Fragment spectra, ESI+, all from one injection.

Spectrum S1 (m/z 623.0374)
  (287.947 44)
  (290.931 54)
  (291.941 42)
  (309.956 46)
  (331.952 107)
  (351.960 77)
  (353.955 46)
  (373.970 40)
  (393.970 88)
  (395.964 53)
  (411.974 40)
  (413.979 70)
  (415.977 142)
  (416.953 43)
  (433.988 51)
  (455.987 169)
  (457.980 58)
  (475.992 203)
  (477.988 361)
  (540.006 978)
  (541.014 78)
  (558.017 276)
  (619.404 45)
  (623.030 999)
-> Likely inorganic or metal-containing ion. A better scan would help confirm this. (p = 0.78). RT = 7.3 min

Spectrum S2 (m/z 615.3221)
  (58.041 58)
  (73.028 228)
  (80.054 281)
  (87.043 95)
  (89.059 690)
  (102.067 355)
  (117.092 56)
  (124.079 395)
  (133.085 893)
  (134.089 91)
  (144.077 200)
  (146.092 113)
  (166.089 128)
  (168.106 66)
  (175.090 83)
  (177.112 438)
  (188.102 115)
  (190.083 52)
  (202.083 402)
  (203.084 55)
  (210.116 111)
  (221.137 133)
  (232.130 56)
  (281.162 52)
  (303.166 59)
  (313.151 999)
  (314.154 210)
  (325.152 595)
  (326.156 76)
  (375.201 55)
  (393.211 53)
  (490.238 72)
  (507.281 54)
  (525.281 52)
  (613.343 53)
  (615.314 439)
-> Tentatively Urobilinogen, CCC1=C(C)C(Cc2[nH]c(Cc3[nH]c(CC4NC(=O)C(C)=C4CC)c(C)c3CCC(=O)O)c(CCC(=O)O)c2C)NC1=O (C33H44N4O6, [M+Na]+). Likely class: Tetrapyrroles and derivatives. A better scan would help confirm this. (p = 0.65). RT = 5.3 min.
Structure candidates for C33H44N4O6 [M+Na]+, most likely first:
- Urobilinogen, CCC1=C(C)C(Cc2[nH]c(Cc3[nH]c(CC4NC(=O)C(C)=C4CC)c(C)c3CCC(=O)O)c(CCC(=O)O)c2C)NC1=O: 65%
- CCC1=C(C)C(Cc2[nH]c(Cc3[nH]c(CC4NC(=O)C(CC)=C4C)c(C)c3CCC(=O)O)c(CCC(=O)O)c2C)NC1=O: 6%
- other: 29%

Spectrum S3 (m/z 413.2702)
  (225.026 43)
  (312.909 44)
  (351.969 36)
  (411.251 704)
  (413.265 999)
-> Ion formula probably C24H38NaO4+. A better scan would help confirm this. RT = 5.7 min

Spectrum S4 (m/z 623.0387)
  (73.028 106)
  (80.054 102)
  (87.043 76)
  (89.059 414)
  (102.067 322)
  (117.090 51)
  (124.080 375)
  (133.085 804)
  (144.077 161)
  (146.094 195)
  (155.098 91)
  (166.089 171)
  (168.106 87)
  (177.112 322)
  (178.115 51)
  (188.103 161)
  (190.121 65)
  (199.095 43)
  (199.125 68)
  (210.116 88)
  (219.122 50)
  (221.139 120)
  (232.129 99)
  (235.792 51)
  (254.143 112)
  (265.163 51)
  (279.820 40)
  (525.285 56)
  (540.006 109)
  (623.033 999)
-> Likely inorganic or metal-containing ion. A better scan would help confirm this. (p = 0.70). RT = 5.2 min

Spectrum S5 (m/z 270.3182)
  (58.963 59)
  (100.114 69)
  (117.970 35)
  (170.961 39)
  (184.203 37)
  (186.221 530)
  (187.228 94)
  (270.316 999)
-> Ion formula probably C18H40N+. A better scan would help confirm this. (p = 0.86). RT = 6.1 min

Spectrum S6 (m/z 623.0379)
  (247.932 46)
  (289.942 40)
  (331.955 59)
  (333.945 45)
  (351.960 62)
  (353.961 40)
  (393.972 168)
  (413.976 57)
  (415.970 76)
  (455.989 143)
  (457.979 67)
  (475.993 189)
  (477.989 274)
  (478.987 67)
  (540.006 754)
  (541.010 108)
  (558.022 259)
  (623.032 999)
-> Likely inorganic or metal-containing ion. A better scan would help confirm this. (p = 0.78). RT = 8.9 min

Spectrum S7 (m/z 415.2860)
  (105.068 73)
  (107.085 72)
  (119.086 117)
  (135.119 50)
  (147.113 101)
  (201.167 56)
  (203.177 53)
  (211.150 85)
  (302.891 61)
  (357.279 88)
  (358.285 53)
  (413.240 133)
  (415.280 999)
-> Ion formula C24H40NaO4+; adduct and structure open. A better scan would help confirm this. (p = 0.92). RT = 6.0 min

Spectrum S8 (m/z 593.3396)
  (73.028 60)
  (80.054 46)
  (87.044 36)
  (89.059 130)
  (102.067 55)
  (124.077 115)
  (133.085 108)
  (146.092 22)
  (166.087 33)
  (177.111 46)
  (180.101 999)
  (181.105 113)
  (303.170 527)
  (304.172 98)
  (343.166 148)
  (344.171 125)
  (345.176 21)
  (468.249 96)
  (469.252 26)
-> C33H45N4O6+; most likely C33H44N4O6 as [M+H]+. No structure assigned. A better scan would help confirm this. (p = 0.72). RT = 5.3 min.
Structure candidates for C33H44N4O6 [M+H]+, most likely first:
- Urobilinogen, CCC1=C(C)C(Cc2[nH]c(Cc3[nH]c(CC4NC(=O)C(C)=C4CC)c(C)c3CCC(=O)O)c(CCC(=O)O)c2C)NC1=O: 34%
- CCC1=C(C)C(Cc2[nH]c(Cc3[nH]c(CC4NC(=O)C(CC)=C4C)c(C)c3CCC(=O)O)c(CCC(=O)O)c2C)NC1=O: 4%
- other: 62%

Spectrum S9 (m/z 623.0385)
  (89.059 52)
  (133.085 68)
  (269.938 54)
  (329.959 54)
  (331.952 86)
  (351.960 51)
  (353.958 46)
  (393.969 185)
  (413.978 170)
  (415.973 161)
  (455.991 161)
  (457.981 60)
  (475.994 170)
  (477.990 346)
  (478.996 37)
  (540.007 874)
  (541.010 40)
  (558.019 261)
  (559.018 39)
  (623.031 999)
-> Likely inorganic or metal-containing ion. A better scan would help confirm this. (p = 0.77). RT = 6.3 min

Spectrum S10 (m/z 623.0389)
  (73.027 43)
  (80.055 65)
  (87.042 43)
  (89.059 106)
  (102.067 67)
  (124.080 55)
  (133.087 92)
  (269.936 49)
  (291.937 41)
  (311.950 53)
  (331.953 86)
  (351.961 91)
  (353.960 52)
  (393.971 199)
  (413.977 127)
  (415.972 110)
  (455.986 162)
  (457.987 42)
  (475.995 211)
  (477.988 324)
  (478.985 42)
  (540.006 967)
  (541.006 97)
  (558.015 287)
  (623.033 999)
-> Likely inorganic or metal-containing ion. A better scan would help confirm this. (p = 0.77). RT = 5.8 min

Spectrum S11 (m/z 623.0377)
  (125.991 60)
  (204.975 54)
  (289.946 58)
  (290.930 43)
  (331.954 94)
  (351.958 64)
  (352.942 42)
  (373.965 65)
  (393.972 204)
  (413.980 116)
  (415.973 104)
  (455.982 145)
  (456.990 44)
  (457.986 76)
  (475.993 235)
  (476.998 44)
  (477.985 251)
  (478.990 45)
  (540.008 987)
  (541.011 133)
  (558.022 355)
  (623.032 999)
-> Likely inorganic or metal-containing ion. A better scan would help confirm this. (p = 0.77). RT = 8.3 min

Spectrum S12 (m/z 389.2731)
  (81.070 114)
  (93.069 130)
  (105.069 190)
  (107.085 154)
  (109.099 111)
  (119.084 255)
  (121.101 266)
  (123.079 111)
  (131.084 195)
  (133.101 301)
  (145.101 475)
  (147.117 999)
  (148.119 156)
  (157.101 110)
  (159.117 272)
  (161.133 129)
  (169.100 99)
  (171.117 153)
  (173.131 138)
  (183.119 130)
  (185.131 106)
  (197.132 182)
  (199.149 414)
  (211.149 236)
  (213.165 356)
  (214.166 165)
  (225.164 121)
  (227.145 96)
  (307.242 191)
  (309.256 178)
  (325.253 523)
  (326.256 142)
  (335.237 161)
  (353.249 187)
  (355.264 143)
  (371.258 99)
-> Tentatively 3,12-Diketocholanic acid, CC(CCC(=O)O)C1CCC2C3CCC4CC(=O)CCC4(C)C3CC(=O)C12C (C24H36O4, [M+H]+). (p = 0.67). RT = 5.7 min.
Structure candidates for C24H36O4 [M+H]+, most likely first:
- 3,12-Diketocholanic acid, CC(CCC(=O)O)C1CCC2C3CCC4CC(=O)CCC4(C)C3CC(=O)C12C: 67%
- 7,12-Dioxo-5beta-cholan-24-oic acid, CC(CCC(=O)O)C1CCC2C3C(=O)CC4CCCCC4(C)C3CC(=O)C12C: 3%
- other: 30%

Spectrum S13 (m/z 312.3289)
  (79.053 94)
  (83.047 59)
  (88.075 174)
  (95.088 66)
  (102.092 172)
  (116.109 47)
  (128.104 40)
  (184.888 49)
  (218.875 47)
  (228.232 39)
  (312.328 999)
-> Ion formula probably C20H42NO+. (p = 0.54). RT = 9.2 min.
Structure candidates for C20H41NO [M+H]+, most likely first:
- Icosanamide, CCCCCCCCCCCCCCCCCCCC(N)=O: 38%
- other: 62%

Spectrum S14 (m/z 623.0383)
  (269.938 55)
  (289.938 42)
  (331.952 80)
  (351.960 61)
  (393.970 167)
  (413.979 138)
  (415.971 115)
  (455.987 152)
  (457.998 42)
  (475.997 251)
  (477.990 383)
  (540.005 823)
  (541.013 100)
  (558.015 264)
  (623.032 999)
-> Likely inorganic or metal-containing ion. A better scan would help confirm this. (p = 0.77). RT = 7.8 min

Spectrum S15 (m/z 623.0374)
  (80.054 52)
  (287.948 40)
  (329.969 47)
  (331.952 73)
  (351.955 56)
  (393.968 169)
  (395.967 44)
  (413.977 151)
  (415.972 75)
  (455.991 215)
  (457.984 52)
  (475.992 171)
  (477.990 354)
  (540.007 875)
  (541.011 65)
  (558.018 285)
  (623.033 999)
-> Likely inorganic or metal-containing ion. (p = 0.80). RT = 6.8 min

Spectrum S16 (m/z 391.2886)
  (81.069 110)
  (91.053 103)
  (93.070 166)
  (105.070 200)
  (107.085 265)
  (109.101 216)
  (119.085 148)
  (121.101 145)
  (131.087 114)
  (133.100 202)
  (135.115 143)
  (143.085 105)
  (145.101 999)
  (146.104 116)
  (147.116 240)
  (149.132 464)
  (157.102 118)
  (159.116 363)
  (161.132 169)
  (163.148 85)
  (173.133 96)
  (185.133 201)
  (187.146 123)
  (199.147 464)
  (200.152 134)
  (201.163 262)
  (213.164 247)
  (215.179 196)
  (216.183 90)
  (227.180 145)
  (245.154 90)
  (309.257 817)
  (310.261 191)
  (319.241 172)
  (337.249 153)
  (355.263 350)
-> Tentatively 12-Ketolithocholic acid, CC(CCC(=O)O)C1CCC2C3CCC4CC(O)CCC4(C)C3CC(=O)C12C (C24H38O4, [M+H]+). Likely class: Steroids and steroid derivatives. (p = 0.55). RT = 5.7 min.
Structure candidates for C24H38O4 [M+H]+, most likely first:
- 12-Ketolithocholic acid, CC(CCC(=O)O)C1CCC2C3CCC4CC(O)CCC4(C)C3CC(=O)C12C: 55%
- CC(CC(O)C(=O)O)C1CCC2C3CCC4CCCCC4(C)C3CC(=O)C12C: 5%
- 7beta-Hydroxy-12-oxo-5beta-cholan-24-oic Acid, CC(CCC(=O)O)C1CCC2C3C(O)CC4CCCCC4(C)C3CC(=O)C12C: 4%
- other: 36%

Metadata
Species: Homo sapiens
Instrument: maXis
Preparation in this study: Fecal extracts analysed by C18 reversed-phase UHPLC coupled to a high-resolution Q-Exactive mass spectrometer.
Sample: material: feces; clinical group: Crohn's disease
Dataset: IBD Severity Part 2 Human Samples
Accession: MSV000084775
